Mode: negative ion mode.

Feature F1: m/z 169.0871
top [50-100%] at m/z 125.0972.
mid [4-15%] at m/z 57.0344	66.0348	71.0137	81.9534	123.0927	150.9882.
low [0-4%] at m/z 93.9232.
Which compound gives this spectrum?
Neutral losses: CO2 to 125.0972. Ion C9H13O3-, likely [M-H]- of C9H14O3; structure open. A better scan would help confirm this. The spectrum may be mixed. Elutes at 50 s. CE 40.
Possible structures for C9H14O3 [M-H]- (probability): 13% CC(=O)C1CC(C(=O)O)C1(C)C | 7% 2,2-dimethyl-4-oxocyclohexane-1-carboxylic acid, CC1(C)CC(=O)CCC1C(=O)O | 4% 3,3-dimethyl-4-oxocyclohexane-1-carboxylic acid, CC1(C)CC(C(=O)O)CCC1=O | 4% 2,2-dimethyl-5-oxocyclohexane-1-carboxylic acid, CC1(C)CCC(=O)CC1C(=O)O | 3% 1-methyl-2-oxabicyclo[2.2.2]octane-3-carboxylic acid, CC12CCC(CC1)C(C(=O)O)O2 | 69% other

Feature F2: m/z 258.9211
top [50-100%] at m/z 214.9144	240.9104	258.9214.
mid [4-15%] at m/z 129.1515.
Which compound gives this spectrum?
Reads as inorganic or metal-containing ion. A better scan would help confirm this. Elutes at 49 s. CE 40.

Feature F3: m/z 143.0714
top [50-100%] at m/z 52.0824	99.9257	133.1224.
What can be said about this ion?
Tentative composition C7H11O3-. The spectrum may be mixed. Elutes at 51 s. CE 40.

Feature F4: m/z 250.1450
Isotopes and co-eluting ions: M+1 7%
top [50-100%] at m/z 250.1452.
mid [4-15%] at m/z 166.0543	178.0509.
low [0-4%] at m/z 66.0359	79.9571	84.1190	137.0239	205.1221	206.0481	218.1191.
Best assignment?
Neutral losses: CH4O to 218.1191. Tentative composition C14H20NO3-. A better scan would help confirm this. Elutes at 50 s. CE 40.

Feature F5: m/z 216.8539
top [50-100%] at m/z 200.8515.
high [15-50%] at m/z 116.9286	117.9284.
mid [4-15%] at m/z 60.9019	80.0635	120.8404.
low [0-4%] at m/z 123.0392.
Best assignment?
Reads as inorganic or metal-containing ion. Elutes at 51 s. CE 40.

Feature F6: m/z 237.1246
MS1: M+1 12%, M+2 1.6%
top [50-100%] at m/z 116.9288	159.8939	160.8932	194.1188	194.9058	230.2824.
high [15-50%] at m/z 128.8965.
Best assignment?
Neutral losses: HNCO to 194.1188. Tentative composition C12H17N2O3-. A better scan would help confirm this. Much of the strong signal is not assigned to this ion. Elutes at 49 s. CE 40.

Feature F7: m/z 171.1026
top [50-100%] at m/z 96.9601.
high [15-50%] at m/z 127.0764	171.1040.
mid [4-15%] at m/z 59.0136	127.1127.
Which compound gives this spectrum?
Tentative composition C9H15O3-. The spectrum may be mixed. Elutes at 50 s. CE 40.

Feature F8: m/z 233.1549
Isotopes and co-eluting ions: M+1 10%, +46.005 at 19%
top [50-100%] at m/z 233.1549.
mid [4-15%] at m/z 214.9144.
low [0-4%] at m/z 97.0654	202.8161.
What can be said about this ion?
Tentative composition C15H21O2-. Elutes at 49 s. CE 40.

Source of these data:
MS platform: Thermo Q Exactive HF-X Orbitrap
Study design: Mice were infected intraperitoneally with Escherichia coli and serum was collected 48 hours later to study changes in microbial metabolites. Infected mice are compared with uninfected controls by non-targeted metabolomics.
Preparation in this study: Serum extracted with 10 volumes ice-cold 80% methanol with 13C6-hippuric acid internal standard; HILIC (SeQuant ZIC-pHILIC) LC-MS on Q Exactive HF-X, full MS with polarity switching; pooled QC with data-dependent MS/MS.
Run details: method: negative ion data-dependent MS/MS; run type: pooled QC; chromatography: HILIC; SeQuant ZIC- pHILIC (150 x 2.1mm,5um); material: Blood (serum)
Dataset: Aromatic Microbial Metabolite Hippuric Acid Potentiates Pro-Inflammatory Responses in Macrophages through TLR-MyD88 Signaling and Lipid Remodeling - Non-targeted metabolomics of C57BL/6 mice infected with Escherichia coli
